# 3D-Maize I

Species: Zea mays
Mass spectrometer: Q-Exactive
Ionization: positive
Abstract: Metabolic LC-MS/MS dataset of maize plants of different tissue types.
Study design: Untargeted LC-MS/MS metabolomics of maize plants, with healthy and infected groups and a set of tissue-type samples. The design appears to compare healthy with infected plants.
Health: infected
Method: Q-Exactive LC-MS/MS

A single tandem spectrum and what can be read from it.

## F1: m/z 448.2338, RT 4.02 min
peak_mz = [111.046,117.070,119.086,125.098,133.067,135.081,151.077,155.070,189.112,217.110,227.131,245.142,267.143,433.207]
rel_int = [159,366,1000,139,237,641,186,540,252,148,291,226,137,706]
label = ["","C9H9+","C9H11+","","","C9H11O+","","C8H11O3+","C9H17O4+","C13H15NO2+•","C15H17NO+•","C15H19NO2+•","",""]
-> Tentative composition C24H34NO7+. This scan alone may not settle the call. Confidence 0.76.
